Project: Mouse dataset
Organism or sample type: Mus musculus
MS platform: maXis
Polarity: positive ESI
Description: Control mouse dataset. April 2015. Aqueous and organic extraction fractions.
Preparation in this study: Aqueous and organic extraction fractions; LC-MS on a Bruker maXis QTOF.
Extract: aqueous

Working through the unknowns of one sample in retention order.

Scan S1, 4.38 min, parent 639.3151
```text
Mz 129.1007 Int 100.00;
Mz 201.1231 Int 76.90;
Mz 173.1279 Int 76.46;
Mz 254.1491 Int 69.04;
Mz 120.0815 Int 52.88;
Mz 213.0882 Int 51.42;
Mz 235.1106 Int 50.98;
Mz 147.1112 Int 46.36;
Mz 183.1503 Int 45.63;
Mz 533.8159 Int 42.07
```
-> Fragments with one fitting formula: 147.1112 C6H15N2O2+. No confident formula. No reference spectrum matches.

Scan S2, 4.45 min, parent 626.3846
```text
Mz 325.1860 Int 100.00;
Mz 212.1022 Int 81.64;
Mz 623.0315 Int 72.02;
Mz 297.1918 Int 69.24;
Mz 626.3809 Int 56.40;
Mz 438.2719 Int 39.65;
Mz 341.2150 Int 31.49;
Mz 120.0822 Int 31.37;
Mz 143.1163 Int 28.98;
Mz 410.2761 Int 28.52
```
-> [M+H]+ of C29H51N7O8; a weak lead is CCC(C)C(NC(=O)CNC(=O)C(CC(C)C)NC(=O)C1CCCN1)C(=O)NC(C(=O)NCC(=O)NCC(=O)O)C(C)CC or something close to it. (p = 0.51).
Fragment ions: 212.1022 = C9H14N3O3+; 626.3809 = C29H52N7O8+ (precursor)

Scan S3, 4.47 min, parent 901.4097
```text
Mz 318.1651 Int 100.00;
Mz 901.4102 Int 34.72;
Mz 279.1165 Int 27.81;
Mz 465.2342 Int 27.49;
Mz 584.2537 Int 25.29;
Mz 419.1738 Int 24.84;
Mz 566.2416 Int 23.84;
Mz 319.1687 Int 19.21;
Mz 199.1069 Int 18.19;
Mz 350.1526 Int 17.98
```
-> Ion formula probably C42H61N8O12S+. (p = 0.58)

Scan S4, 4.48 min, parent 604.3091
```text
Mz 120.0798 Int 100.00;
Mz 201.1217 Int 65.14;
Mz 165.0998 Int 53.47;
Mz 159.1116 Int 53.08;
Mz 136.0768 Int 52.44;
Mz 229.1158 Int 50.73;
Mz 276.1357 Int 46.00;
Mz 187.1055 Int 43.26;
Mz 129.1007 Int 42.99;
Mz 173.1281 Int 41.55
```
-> No confident formula. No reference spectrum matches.

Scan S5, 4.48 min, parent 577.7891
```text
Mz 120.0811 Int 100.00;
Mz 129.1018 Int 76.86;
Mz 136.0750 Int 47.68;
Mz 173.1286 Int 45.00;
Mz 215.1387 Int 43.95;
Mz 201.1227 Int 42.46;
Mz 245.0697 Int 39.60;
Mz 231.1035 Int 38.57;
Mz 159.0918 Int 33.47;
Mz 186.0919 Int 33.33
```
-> No confident formula. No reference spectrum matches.

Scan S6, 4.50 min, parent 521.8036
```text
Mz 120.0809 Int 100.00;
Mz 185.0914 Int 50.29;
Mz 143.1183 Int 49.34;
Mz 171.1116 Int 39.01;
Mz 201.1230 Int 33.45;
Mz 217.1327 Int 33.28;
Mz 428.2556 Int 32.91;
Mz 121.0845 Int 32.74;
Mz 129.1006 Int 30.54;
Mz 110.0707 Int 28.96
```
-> No confident formula. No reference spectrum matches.

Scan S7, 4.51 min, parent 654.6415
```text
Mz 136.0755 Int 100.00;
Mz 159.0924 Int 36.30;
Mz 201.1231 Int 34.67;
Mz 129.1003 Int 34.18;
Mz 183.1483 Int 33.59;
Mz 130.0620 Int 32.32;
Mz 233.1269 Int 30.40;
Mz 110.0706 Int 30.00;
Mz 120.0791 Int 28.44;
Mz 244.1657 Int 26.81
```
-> No confident formula. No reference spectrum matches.

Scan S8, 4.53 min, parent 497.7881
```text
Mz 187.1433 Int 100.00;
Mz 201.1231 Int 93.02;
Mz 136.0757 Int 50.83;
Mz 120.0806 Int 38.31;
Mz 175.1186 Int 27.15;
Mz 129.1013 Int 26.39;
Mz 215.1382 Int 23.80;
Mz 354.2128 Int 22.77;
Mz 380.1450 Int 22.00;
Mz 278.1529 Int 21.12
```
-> No confident formula. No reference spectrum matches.

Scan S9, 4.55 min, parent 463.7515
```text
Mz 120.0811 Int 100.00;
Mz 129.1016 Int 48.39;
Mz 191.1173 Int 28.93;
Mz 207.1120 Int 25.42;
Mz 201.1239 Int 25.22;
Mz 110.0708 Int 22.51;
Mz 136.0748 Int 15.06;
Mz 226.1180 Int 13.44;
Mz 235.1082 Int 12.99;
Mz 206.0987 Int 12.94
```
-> No confident formula. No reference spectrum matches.

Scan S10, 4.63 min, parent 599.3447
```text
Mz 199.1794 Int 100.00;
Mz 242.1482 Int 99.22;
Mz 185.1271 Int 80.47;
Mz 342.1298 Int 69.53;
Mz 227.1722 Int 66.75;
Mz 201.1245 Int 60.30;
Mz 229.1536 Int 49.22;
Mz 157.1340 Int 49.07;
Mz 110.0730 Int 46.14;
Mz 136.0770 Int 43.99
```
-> No confident formula. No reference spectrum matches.

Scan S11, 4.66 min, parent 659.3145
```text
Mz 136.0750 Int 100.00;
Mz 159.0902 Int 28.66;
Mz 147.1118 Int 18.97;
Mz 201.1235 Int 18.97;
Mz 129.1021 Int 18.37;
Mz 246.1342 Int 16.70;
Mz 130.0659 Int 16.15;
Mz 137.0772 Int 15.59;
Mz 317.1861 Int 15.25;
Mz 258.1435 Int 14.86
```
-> Fragments with one fitting formula: 147.1118 C6H15N2O2+, 130.0659 C9H8N+. Often a marker: 130.0659 (indole methylene); isomers are possible. No confident formula. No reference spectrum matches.

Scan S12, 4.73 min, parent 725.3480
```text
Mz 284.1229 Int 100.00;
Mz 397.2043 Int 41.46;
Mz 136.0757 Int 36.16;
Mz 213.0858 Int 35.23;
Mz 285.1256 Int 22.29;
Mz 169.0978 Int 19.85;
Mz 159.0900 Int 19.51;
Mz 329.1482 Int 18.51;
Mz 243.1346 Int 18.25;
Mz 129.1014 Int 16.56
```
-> No confident formula. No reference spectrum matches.

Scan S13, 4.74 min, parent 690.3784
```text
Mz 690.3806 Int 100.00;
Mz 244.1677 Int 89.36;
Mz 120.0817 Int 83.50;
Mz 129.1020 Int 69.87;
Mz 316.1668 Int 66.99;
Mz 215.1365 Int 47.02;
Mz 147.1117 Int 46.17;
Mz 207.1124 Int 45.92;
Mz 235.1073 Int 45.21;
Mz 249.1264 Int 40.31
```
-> Fragments with one fitting formula: 147.1117 C6H15N2O2+. No confident formula. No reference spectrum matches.

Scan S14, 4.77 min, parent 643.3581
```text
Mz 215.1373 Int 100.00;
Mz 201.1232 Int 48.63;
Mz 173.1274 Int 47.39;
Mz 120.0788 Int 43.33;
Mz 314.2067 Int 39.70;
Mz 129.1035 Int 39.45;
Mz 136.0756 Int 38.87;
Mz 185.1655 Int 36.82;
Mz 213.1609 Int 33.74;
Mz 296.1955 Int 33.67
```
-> No confident formula. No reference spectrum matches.

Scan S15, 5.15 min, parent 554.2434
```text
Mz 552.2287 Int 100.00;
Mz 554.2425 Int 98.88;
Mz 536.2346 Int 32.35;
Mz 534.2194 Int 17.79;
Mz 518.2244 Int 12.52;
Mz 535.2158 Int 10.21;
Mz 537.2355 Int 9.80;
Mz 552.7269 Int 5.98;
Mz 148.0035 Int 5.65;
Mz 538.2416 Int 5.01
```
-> Precursor loses H2O to 536.2346, 2 H2O to 518.2244. Tentative formulas, best first: C23H40NO14+ (68% of fragment height); C27H40NO9S+ (77% of fragment height). If right, neutral C23H39NO14, [M+H]+. If C23H40NO14+: fragments: 536.2346 C23H38NO13+, 518.2244 C23H36NO12+. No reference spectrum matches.

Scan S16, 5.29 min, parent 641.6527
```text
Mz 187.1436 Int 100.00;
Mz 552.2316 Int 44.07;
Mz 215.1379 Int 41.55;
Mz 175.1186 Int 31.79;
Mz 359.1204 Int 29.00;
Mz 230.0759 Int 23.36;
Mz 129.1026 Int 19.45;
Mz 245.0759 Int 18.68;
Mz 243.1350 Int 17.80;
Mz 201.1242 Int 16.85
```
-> No confident formula. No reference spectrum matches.

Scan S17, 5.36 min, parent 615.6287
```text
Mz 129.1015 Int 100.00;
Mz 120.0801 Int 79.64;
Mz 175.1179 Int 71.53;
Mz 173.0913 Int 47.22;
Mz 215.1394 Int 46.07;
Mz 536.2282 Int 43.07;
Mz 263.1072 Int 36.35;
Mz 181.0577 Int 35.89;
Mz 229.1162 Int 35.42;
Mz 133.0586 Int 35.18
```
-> No confident formula. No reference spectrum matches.

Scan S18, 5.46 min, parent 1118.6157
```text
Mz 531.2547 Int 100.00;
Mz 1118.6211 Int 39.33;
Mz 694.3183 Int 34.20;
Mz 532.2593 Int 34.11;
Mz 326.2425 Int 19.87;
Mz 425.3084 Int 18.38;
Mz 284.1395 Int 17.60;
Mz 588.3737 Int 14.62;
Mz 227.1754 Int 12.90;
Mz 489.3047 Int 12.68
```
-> Ion formula probably C56H84N11O13+. (p = 0.53).
Structure candidates for C56H83N11O13 [M+H]+, most likely first: CC(C)CC(N)C(=O)NC(CC(C)C)C(=O)NC(C(=O)NC(C(=O)NC(Cc1ccc(O)cc1)C(=O)N1CCCC1C(=O)NC(Cc1c[nH]c2ccccc12)C(=O)NC(C(=O)NC(CCC(N)=O)C(=O)O)C(C)O)C(C)C)C(C)C (in silico) 0.13; none of these 0.87
Fragment ions: 227.1754 = C12H23N2O2+; 284.1395 = C16H18N3O2+; 1118.6211 = C56H84N11O13+ (precursor)

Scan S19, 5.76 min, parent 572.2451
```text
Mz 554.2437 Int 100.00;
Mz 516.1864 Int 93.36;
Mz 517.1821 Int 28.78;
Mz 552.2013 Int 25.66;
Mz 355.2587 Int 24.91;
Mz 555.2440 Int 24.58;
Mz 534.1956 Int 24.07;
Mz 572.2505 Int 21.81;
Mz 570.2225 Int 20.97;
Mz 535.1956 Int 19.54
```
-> Precursor loses C4H8 to 516.1864. No confident formula. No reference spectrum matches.

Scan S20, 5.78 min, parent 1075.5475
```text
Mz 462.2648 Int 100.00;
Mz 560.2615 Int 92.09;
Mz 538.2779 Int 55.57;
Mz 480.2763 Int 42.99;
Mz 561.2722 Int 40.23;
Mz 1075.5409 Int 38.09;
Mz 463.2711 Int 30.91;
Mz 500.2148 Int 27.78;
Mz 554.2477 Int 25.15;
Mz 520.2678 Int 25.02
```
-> The ion at 538.2779 would be the monomer if this is a proton-bound dimer. No confident formula. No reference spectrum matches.

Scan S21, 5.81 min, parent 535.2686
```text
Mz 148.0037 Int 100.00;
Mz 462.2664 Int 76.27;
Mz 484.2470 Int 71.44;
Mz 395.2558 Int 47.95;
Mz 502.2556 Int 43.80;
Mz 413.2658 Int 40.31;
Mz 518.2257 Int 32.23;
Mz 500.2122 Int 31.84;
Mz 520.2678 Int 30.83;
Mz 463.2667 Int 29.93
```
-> No confident formula. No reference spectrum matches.

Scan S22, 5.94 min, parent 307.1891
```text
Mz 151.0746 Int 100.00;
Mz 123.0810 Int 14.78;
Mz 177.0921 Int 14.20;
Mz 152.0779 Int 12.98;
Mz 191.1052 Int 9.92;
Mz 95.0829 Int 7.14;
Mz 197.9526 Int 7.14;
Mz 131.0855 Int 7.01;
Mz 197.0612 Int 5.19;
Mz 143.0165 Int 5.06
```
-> Likely formula C18H26O4 ([M+H]+, ion C18H27O4+). (p = 0.71).
Structure candidates for C18H26O4 [M+H]+, most likely first: 5'-Carboxy-gamma-chromanol, Cc1c(O)cc2c(c1C)OC(C)(CCCC(C)C(=O)O)CC2 0.15; none of these 0.85
Fragment ions: 123.0810 = C8H11O+; 131.0855 = C10H11+; 151.0746 = C9H11O2+; 177.0921 = C11H13O2+; 191.1052 = C12H15O2+

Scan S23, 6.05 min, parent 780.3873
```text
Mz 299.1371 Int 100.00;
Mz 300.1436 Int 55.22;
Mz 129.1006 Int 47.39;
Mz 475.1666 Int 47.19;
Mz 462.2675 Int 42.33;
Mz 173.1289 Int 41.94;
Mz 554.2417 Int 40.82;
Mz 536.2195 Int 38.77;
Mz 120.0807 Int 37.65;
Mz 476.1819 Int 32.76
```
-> No confident formula. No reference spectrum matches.

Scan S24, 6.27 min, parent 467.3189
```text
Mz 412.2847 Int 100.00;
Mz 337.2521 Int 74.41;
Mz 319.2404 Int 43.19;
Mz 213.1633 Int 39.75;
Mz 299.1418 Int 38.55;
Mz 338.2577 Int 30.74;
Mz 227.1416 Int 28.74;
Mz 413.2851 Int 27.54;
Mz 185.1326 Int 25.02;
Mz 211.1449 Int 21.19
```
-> Likely glycocholic acid, CC(CCC(=O)NCC(=O)O)C1CCC2C3C(O)CC4CC(O)CCC4(C)C3CC(O)C12C (C26H43NO6, [M+H]+). Likely class: Steroids and steroid derivatives. What was isolated is the M+1 isotope of that ion. (p = 0.81)

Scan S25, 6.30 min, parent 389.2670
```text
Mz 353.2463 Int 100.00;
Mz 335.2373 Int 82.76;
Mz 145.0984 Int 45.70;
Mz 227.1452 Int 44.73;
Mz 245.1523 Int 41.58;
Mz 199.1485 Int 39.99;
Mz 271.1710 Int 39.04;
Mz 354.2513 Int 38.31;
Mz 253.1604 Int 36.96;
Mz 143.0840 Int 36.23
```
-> Likely 7-Ketodeoxycholic acid, CC(CCC(=O)O)C1CCC2C3C(=O)CC4CC(O)CCC4(C)C3CC(O)C12C (C24H38O5, [M+H-H2O]+). (p = 0.78).
Structure candidates for C24H38O5 [M+H-H2O]+, most likely first: 7-Ketodeoxycholic acid, CC(CCC(=O)O)C1CCC2C3C(=O)CC4CC(O)CCC4(C)C3CC(O)C12C 0.78; none of these 0.22
Fragment ions: 143.0840 = C11H11+; 199.1485 = C15H19+; 245.1523 = C16H21O2+; 271.1710 = C18H23O2+; 335.2373 = C24H31O+ loss of 3 H2O; 353.2463 = C24H33O2+ loss of 2 H2O

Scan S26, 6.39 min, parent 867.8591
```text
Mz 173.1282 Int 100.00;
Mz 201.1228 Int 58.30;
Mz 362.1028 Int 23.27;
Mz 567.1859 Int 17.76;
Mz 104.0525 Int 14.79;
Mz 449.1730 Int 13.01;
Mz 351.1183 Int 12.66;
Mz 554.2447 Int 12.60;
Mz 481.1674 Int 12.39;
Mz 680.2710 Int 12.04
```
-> No confident formula. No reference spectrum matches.

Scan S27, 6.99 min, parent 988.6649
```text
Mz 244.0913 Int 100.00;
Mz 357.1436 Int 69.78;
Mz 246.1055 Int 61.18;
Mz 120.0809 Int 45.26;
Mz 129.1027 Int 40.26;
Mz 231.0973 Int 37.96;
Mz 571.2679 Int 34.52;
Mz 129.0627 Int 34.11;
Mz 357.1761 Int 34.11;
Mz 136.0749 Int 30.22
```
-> No confident formula. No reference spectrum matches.

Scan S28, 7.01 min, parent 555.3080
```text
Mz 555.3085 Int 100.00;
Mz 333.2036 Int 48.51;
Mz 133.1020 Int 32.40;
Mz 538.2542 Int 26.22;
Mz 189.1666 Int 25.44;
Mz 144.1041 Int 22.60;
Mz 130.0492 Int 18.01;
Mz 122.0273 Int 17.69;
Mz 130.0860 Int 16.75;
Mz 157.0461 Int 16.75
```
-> Fragments with one fitting formula: 133.1020 C10H13+. No confident formula. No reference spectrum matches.

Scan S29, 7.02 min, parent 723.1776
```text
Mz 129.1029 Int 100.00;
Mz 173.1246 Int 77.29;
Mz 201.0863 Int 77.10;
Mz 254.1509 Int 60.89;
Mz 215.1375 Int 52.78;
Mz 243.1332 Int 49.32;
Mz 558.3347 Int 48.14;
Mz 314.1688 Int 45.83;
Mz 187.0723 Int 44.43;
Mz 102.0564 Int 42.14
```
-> Fragments with one fitting formula: 102.0564 C4H8NO2+. No confident formula. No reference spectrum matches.

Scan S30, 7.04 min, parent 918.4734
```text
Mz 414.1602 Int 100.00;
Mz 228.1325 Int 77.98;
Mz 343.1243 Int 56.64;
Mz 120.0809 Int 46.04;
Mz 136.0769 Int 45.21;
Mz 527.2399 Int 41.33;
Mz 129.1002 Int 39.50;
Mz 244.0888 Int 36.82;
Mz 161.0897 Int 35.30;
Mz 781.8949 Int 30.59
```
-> No confident formula. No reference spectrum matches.

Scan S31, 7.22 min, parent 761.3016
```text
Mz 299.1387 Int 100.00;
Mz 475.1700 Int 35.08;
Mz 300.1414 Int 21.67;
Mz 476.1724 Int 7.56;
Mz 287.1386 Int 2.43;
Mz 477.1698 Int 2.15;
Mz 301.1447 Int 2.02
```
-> [M+H]+ of C39H44N4O12; a weak lead is Bilirubin glucuronide, C=CC1=C(C)C(=Cc2[nH]c(Cc3[nH]c(C=C4NC(=O)C(C)=C4C=C)c(C)c3CCC(=O)O)c(CCC(=O)OC3OC(C(=O)O)C(O)C(O)C3O)c2C)NC1=O or something close to it. (p = 0.52).
Structure candidates for C39H44N4O12 [M+H]+, most likely first: Bilirubin glucuronide, C=CC1=C(C)C(=Cc2[nH]c(Cc3[nH]c(C=C4NC(=O)C(C)=C4C=C)c(C)c3CCC(=O)O)c(CCC(=O)OC3OC(C(=O)O)C(O)C(O)C3O)c2C)NC1=O 0.23; mono(glucosyluronic acid)bilirubin, C=CC1=C(C)C(=Cc2[nH]c(Cc3[nH]c(C=C4NC(=O)C(C)=C4C=C)c(C)c3CCC(=O)OC3OC(C(=O)O)C(O)C(O)C3O)c(CCC(=O)O)c2C)NC1=O 0.21; C=CC1=C(C)C(=Cc2[nH]c(Cc3[nH]c(C=C4NC(=O)C(C)=C4C=C)c(C)c3CCC(=O)O)c(CCC(=O)OC3C(O)C(O)OC(C(=O)O)C3O)c2C)NC1=O 0.03; C=CC1=C(C)C(=Cc2[nH]c(Cc3[nH]c(C=C4NC(=O)C(C)=C4C=C)c(C)c3CCC(=O)O)c(CCC(=O)OC3C(O)OC(C(=O)O)C(O)C3O)c2C)NC1=O 0.03; none of these 0.50
Fragment ions: 299.1387 = C17H19N2O3+

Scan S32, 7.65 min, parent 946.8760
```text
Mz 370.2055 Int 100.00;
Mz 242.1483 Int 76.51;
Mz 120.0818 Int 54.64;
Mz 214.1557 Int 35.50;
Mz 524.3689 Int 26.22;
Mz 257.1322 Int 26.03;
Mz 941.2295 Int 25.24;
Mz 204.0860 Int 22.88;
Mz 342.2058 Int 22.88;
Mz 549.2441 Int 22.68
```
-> Ion formula probably C60H116NO6+. Some main peaks are unassigned, so the spectrum may be mixed.

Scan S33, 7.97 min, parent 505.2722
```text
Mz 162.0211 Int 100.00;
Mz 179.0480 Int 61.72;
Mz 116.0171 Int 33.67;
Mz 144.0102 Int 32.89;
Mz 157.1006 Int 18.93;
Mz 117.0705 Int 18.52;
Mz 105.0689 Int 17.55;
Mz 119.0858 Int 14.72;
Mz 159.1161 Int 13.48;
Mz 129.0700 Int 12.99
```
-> Ion formula probably C27H41N2O5S+. (p = 0.57).
Fragment ions: 105.0689 = C8H9+; 116.0171 = C4H6NOS+; 117.0705 = C9H9+; 119.0858 = C9H11+; 129.0700 = C10H9+; 144.0102 = C5H6NO2S+; 157.1006 = C12H13+; 159.1161 = C12H15+; 162.0211 = C5H8NO3S+

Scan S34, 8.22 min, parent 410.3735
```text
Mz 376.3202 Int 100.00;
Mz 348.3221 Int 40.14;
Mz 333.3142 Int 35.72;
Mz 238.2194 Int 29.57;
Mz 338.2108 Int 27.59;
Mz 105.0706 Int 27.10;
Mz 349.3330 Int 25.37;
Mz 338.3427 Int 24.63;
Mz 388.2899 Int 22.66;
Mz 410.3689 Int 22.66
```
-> Fragments with one fitting formula: 105.0706 C8H9+. No confident formula. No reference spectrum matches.
